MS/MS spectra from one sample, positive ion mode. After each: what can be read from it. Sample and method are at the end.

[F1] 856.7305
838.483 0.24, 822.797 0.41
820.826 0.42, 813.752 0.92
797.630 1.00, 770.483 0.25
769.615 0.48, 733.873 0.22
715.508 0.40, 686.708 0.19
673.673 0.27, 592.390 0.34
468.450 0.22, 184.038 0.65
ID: Best ion formula, uncertain: C54H98NO6+. This scan alone may not settle the call. Observed at 62.5 min.

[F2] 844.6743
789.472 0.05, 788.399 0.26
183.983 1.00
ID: The ion is C48H95NO8P+. This scan alone may not settle the call. Some main peaks are unassigned, so the spectrum may be mixed. Observed at 62.5 min.

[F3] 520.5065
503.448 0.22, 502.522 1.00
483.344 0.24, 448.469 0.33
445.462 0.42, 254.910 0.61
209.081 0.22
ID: The ion is C34H66NO2+. This scan alone may not settle the call. Observed at 62.5 min.

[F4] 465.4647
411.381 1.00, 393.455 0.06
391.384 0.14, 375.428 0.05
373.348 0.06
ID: Best ion formula, uncertain: C31H61O2+. Another ion of the same compound would help confirm this. Some main peaks are unassigned, so the spectrum may be mixed. Observed at 62.6 min.

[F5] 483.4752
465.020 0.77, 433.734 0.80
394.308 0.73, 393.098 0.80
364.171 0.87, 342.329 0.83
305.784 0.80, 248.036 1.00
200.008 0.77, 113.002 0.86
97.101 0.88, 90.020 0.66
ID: The ion is C31H63O3+. This scan alone may not settle the call. Observed at 62.6 min.

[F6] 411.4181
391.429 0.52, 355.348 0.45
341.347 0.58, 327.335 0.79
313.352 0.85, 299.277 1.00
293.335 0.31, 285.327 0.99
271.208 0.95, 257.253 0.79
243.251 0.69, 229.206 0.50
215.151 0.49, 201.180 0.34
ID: Best ion formula, uncertain: C27H55O2+. This scan alone may not settle the call. Some main peaks are unassigned, so the spectrum may be mixed. Observed at 62.6 min.

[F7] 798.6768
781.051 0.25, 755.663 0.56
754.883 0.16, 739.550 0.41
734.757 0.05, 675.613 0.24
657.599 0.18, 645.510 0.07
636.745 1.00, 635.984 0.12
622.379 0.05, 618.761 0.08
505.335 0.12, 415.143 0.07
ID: Best ion formula, uncertain: C47H92NO8+. Observed at 62.6 min.

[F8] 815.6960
797.690 0.24 <C47H94N2O5P+ (H2O lost)>, 184.030 1.00
ID: Best ion formula, uncertain: C47H96N2O6P+. Observed at 62.7 min.

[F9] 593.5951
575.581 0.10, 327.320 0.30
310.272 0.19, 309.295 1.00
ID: Best ion formula, uncertain: C38H77N2O2+. This scan alone may not settle the call. Some main peaks are unassigned, so the spectrum may be mixed. Observed at 62.7 min.

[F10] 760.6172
742.660 0.10, 619.624 1.00
421.286 0.05, 394.277 0.08
393.299 0.15 <C24H41O4+>, 392.292 0.19 <C20H43NO4P+>
391.294 0.18, 390.248 0.11
184.010 0.19
ID: Best ion formula, uncertain: C43H87NO7P+. Observed at 62.8 min.

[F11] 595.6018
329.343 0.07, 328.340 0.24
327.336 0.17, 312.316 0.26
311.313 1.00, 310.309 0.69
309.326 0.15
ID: Best ion formula, uncertain: C38H77N2O2+. The selected precursor is its M+2 isotope peak. Observed at 62.8 min.

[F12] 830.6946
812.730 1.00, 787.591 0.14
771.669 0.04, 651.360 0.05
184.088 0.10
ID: Best ion formula, uncertain: C48H97NO7P+. This scan alone may not settle the call. Some main peaks are unassigned, so the spectrum may be mixed. Observed at 62.8 min.

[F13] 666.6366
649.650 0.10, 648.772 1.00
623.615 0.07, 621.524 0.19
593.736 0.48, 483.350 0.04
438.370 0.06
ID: Best ion formula, uncertain: C42H84NO4+. This scan alone may not settle the call. Some main peaks are unassigned, so the spectrum may be mixed. Observed at 62.9 min.

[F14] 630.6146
630.619 0.16 <C42H80NO2+ precursor>, 265.272 0.36
264.269 1.00 <C18H34N+>
ID: Ion C42H80NO2+, likely [M+H-H2O]+ of C42H81NO3; structure open. Class: Sphingolipids. Observed at 62.9 min.

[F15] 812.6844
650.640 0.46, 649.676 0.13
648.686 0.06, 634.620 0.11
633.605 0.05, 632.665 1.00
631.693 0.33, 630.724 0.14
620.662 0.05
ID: Best ion formula, uncertain: C48H92NO8+. The selected precursor is its M+2 isotope peak. Observed at 63.0 min.

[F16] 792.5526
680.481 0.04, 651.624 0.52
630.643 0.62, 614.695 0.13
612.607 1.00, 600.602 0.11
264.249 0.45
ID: The ion is C45H79NO8P+. This scan alone may not settle the call. Some main peaks are unassigned, so the spectrum may be mixed. Observed at 63.2 min.

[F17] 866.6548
866.655 0.08 <C48H94NNaO8P+ precursor>, 807.585 0.16 <C45H85NaO8P+ (C3H9N lost)>
683.593 0.64, 661.611 0.39
467.253 0.04, 184.073 0.10
146.981 1.00 <C2H5NaO4P+>
ID: A weak lead: PC 40:1, C48H94NO8P, [M+Na]+. This scan alone may not settle the call. Observed at 63.2 min.

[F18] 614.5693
511.956 0.04, 484.367 0.05
470.113 0.04, 460.994 0.05
434.342 0.05, 429.801 0.05
334.255 0.05, 264.268 1.00 <C18H34N+>
246.860 0.05, 232.034 0.05
144.929 0.05
ID: Best ion formula, uncertain: C37H76NO5+. Observed at 63.3 min.

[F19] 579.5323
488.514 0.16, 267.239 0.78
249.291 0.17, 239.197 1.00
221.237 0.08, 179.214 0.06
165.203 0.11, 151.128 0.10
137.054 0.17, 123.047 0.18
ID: The ion is C37H71O4+. This scan alone may not settle the call. Observed at 63.3 min.

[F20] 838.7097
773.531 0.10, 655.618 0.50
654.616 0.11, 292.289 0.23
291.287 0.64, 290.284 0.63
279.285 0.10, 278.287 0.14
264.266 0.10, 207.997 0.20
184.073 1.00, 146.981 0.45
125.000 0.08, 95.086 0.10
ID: Fragments with one fitting formula: 95.086 C7H11+. Observed at 63.3 min.

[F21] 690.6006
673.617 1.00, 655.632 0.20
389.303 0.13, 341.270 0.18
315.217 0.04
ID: Likely inorganic or metal-containing ion. Observed at 63.3 min.

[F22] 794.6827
632.630 0.36 <C42H82NO2+ (C6H10O5 lost)>, 616.644 0.12
614.658 1.00 <C43H84N+ (C5H8O7 lost)>, 264.229 0.46
ID: A weak lead: HexCer 42:1;O2, C48H93NO8, [M+H-H2O]+. Observed at 63.3 min.

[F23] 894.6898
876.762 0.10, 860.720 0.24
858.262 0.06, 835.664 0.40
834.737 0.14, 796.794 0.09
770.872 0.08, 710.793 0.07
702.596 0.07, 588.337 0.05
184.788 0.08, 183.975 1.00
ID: Best ion formula, uncertain: C52H97NO8P+. This scan alone may not settle the call. Observed at 63.4 min.

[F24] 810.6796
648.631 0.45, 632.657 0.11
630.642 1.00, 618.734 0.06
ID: Best ion formula, uncertain: C48H92NO8+. This scan alone may not settle the call. Observed at 63.4 min.

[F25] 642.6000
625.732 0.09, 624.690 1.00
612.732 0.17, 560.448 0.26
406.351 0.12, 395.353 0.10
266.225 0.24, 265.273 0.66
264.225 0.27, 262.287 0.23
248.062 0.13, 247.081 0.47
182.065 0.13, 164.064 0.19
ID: Best ion formula, uncertain: C39H80NO5+. This scan alone may not settle the call. Observed at 63.4 min.

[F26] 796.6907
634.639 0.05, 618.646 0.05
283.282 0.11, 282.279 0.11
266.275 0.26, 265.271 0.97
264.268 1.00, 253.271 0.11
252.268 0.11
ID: Best ion formula, uncertain: C48H92NO7+. The selected precursor is its M+2 isotope peak. Observed at 63.4 min.

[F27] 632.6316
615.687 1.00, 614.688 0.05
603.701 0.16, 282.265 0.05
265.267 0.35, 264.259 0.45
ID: The ion is C42H82NO2+. This scan alone may not settle the call. Some main peaks are unassigned, so the spectrum may be mixed. Observed at 63.4 min.

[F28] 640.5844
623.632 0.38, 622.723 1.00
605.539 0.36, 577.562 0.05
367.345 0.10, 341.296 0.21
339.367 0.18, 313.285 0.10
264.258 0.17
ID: Best ion formula, uncertain: C39H78NO5+. Some main peaks are unassigned, so the spectrum may be mixed. Observed at 63.5 min.

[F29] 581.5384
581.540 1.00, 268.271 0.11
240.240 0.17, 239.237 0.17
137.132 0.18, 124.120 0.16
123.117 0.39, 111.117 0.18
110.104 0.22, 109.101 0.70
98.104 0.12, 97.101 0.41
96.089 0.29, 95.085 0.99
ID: Formula candidates: C39H69N2O+ (score 0.32, explains 63%). Fragments with one fitting formula: 137.132 C10H17+, 123.117 C9H15+, 111.117 C8H15+, 109.101 C8H13+, 97.101 C7H13+, 95.085 C7H11+. Observed at 63.5 min.

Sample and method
Organism or sample type: Mus musculus
Instrument: LTQ Orbitrap Velos
Strain: C57BL/6J
Treatment: West Nile virus E218A mutant
Extract: MPLEx chloroform/methanol, lipid phase
Material: brain cortex
Time: 4 days
Method: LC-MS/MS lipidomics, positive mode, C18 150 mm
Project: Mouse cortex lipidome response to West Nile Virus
